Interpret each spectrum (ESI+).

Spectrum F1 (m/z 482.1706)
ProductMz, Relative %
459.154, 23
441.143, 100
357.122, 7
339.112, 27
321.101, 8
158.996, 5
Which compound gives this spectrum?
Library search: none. No confident formula. Eluted at 4.5 min.

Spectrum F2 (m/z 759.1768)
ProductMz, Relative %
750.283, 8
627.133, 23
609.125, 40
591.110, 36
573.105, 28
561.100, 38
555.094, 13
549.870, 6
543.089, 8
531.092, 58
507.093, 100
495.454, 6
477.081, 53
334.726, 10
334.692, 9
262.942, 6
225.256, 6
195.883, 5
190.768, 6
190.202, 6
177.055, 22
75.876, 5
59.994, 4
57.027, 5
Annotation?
[M+H]+ of C35H34O19; a weak lead is O=C(C=Cc1ccc(O)c(O)c1)OC1C(OCC2OC(Oc3c(-c4ccc(O)c(O)c4)oc4cc(O)cc(O)c4c3=O)C(O)C(O)C2O)OCC(O)C1O or something close to it. Likely class: Flavonoids. A better scan would help confirm this. (p = 0.51). Eluted at 4.5 min.
Fragment ions: 177.055: C10H9O3+; 477.081: C25H17O10+; 507.093: C26H19O11+; 531.092: C28H19O11+; 609.125: C30H25O14+; 627.133: C30H27O15+

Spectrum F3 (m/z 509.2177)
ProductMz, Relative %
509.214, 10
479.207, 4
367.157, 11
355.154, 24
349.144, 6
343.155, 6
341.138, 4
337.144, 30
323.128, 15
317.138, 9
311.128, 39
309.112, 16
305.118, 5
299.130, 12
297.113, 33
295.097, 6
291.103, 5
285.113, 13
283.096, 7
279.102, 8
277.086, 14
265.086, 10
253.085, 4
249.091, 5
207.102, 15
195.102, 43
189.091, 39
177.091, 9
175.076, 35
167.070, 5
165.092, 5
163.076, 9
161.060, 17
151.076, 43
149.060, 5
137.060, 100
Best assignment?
Likely formula C29H32O8 ([M+H]+, ion C29H33O8+). (p = 0.85). Eluted at 4.5 min.
Fragment ions: 137.060: C8H9O2+; 149.060: C9H9O2+; 151.076: C9H11O2+; 161.060: C10H9O2+; 163.076: C10H11O2+; 165.092: C10H13O2+; 167.070: C9H11O3+; 175.076: C11H11O2+; 177.091: C11H13O2+; 189.091: C12H13O2+; 195.102: C11H15O3+; 207.102: C12H15O3+; 249.091: C17H13O2+; 253.085: C16H13O3+; 265.086: C17H13O3+; 277.086: C18H13O3+; 279.102: C18H15O3+; 283.096: C17H15O4+; 285.113: C17H17O4+; 291.103: C19H15O3+; 295.097: C18H15O4+; 297.113: C18H17O4+; 305.118: C20H17O3+; 309.112: C19H17O4+; 311.128: C19H19O4+; 317.138: C18H21O5+; 323.128: C20H19O4+; 337.144: C21H21O4+; 341.138: C20H21O5+; 343.155: C20H23O5+; 349.144: C22H21O4+; 355.154: C21H23O5+; 479.207: C28H31O7+ loss of CH2O; 509.214: precursor

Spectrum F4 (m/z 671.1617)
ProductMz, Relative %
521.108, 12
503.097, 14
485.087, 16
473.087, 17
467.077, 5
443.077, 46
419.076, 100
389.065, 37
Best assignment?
Likely formula C32H30O16 ([M+H]+, ion C32H31O16+). A better scan would help confirm this. (p = 0.74). Eluted at 4.6 min.
Possible structures for C32H30O16 [M+H]+ (probability): COc1cc(C=CC(=O)OCC2OC(Oc3c(-c4ccc(O)c(O)c4)oc4cc(O)cc(O)c4c3=O)C(O)C(O)C2O)cc(OC)c1O 0.20; COc1cc(C=CC(=O)OCC2OC(Oc3cc(O)c4c(=O)c(O)c(-c5ccc(O)c(O)c5)oc4c3)C(O)C(O)C2O)cc(OC)c1O (in silico) 0.05; COc1cc(C=CC(=O)OCC2OC(Oc3cc4oc(-c5ccc(O)c(O)c5)cc(=O)c4c(O)c3O)C(O)C(O)C2O)cc(OC)c1O (in silico) 0.03; none of these 0.72
Fragment ions: 389.065: C22H13O7+; 419.076: C23H15O8+; 443.077: C25H15O8+; 473.087: C26H17O9+; 503.097: C27H19O10+; 521.108: C27H21O11+

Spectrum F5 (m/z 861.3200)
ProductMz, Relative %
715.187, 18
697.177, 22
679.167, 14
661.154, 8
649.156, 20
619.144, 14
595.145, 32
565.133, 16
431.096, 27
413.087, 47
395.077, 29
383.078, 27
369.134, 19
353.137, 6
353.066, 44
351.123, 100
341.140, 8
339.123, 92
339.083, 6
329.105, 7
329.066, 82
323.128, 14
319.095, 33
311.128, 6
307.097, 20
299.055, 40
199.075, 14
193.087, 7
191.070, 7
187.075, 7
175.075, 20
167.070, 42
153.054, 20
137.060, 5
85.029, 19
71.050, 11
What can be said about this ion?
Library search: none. No confident formula. By mass alone: 85.029 C4H5O2+, 71.050 C4H7O+. Eluted at 4.6 min.

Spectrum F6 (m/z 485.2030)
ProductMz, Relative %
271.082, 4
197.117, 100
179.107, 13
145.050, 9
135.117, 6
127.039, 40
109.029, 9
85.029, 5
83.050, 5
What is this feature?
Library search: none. Tentative formulas, best first: C23H33O11+, score 0.82; C24H29N4O7+, score 0.13. The first would be C23H32O11 as [M+H]+. Under C23H33O11+: main product ions: 271.082 C12H15O7+, 197.117 C11H17O3+, 179.107 C11H15O2+, 145.050 C6H9O4+, 135.117 C10H15+, 127.039 C6H7O3+, 109.029 C6H5O2+, 85.029 C4H5O2+, 83.050 C5H7O+. Eluted at 4.6 min.

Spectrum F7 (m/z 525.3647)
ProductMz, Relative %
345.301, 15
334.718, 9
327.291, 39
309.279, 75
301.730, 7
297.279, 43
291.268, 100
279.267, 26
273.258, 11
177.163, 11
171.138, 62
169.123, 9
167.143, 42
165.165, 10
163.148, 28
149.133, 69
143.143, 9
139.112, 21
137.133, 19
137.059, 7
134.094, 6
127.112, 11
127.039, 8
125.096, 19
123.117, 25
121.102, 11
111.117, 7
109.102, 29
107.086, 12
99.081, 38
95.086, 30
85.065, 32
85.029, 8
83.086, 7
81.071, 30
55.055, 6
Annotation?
Ion formula probably C26H53O10+. A better scan would help confirm this. (p = 0.72). Eluted at 4.8 min.
Fragment ions: 55.055: C4H7+; 81.071: C6H9+; 83.086: C6H11+; 85.029: C4H5O2+; 85.065: C5H9O+; 95.086: C7H11+; 99.081: C6H11O+; 107.086: C8H11+; 109.102: C8H13+; 111.117: C8H15+; 121.102: C9H13+; 123.117: C9H15+; 125.096: C8H13O+; 127.039: C6H7O3+; 127.112: C8H15O+; 137.059: C8H9O2+; 137.133: C10H17+; 139.112: C9H15O+; 143.143: C9H19O+; 149.133: C11H17+; 163.148: C12H19+; 165.165: C12H21+; 167.143: C11H19O+; 169.123: C10H17O2+; 171.138: C10H19O2+; 273.258: C20H33+; 279.267: C19H35O+; 297.279: C19H37O2+; 327.291: C20H39O3+; 345.301: C20H41O4+

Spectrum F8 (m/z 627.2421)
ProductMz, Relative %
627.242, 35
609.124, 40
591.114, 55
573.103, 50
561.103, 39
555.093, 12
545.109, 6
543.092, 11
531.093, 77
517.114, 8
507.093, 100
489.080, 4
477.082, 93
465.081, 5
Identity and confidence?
Composition C31H40NaO12+; not identified further. A better scan would help confirm this. Some main peaks are unassigned, so the spectrum may be mixed. Eluted at 4.8 min.

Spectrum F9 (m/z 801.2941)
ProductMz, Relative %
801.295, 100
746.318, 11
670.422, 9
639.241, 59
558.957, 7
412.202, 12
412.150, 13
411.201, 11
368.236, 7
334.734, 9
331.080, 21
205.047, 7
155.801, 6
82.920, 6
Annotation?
Likely formula C38H50O17 ([M+Na]+, ion C38H50NaO17+). Likely class: 2-arylbenzofuran flavonoids. A better scan would help confirm this. (p = 0.91). Eluted at 4.7 min.
Possible structures for C38H50O17 [M+Na]+ (probability): COc1cc(C2Oc3c(OC)cc(CCCO)cc3C2CO)cc(OC)c1OC(CO)C(O)c1cc(OC)c(OC2OC(CO)C(O)C(O)C2O)c(OC)c1 (in silico) 0.13; none of these 0.87
Fragment ions: 205.047: C9H10NaO4+; 368.236: C24H32O3+•; 412.150: C21H25NaO7+•; 639.241: C32H40NaO12+; 801.295: precursor

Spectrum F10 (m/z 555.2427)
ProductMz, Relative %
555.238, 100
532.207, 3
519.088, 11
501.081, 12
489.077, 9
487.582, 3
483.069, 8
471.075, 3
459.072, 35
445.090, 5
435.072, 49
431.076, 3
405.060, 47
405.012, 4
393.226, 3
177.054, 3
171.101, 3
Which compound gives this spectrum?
Composition C25H40NaO12+; not identified further. This ion alone may not settle the call. Some main peaks are unassigned, so the spectrum may be mixed. Eluted at 4.6 min.

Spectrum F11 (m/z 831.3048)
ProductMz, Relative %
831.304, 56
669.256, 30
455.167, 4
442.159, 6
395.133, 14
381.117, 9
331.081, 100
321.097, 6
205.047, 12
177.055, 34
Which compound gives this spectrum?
Likely formula C39H52O18 ([M+Na]+, ion C39H52NaO18+). Likely class: Lignan glycosides. A better scan would help confirm this. (p = 0.88). Eluted at 4.6 min.
Fragment ions: 177.055: C10H9O3+; 205.047: C9H10NaO4+; 321.097: C16H17O7+; 331.081: C17H15O7+; 455.167: C23H28NaO8+; 831.304: precursor

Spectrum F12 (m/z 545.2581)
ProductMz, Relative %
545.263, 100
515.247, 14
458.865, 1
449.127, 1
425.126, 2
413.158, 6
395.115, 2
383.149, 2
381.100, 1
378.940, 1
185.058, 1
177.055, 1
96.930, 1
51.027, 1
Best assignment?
Ion formula probably C26H41O12+. A better scan would help confirm this. (p = 0.71). Eluted at 4.6 min.
Fragment ions: 177.055: C10H9O3+; 413.158: C23H25O7+; 515.247: C25H39O11+ loss of CH2O; 545.263: precursor

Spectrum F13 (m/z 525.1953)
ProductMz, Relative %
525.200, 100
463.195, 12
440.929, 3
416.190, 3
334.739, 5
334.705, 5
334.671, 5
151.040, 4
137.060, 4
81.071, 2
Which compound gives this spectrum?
Ion formula probably C25H33O12+. A better scan would help confirm this. Eluted at 4.6 min.

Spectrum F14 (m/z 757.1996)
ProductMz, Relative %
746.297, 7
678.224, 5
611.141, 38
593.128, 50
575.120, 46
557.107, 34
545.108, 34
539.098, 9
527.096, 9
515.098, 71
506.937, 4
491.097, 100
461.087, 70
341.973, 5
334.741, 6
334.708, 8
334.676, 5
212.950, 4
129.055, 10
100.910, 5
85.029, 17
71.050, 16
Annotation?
Ion formula probably C36H37O18+. A better scan would help confirm this. (p = 0.86). Eluted at 4.8 min.
Fragment ions: 71.050: C4H7O+; 85.029: C4H5O2+; 129.055: C6H9O3+; 461.087: C25H17O9+; 491.097: C26H19O10+; 515.098: C28H19O10+; 545.108: C29H21O11+; 575.120: C30H23O12+; 593.128: C30H25O13+; 611.141: C30H27O14+

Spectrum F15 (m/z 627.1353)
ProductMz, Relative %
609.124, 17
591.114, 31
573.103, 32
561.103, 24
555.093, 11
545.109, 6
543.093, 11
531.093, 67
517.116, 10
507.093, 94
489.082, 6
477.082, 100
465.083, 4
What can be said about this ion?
Likely formula C30H26O15 ([M+H]+, ion C30H27O15+). (p = 0.74). Eluted at 4.7 min.
Fragment ions: 465.083: C24H17O10+; 477.082: C25H17O10+; 489.082: C26H17O10+; 507.093: C26H19O11+; 517.116: C28H21O10+; 531.093: C28H19O11+ loss of C2H8O4; 543.093: C29H19O11+ loss of CH8O4; 545.109: C29H21O11+ loss of CH6O4; 555.093: C30H19O11+ loss of H8O4; 561.103: C29H21O12+ loss of CH6O3; 573.103: C30H21O12+ loss of 3 H2O; 591.114: C30H23O13+ loss of 2 H2O; 609.124: C30H25O14+ loss of H2O

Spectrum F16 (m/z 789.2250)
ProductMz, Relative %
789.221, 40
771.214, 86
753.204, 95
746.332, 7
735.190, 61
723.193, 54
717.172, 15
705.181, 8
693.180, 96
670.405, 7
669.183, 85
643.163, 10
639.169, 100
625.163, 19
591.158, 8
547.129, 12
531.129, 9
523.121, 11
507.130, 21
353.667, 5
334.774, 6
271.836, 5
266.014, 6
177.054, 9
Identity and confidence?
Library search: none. No confident formula. Neutral losses: H2O to 771.214, 2 H2O to 753.204. Eluted at 4.7 min.

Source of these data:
Sample origin: Phlox paniculata
Acquired on: Orbitrap Fusion
Run details: setting: botanical garden, adult live plants; material: leaf
Data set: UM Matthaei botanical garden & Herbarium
Keywords: Plant peptides
Repository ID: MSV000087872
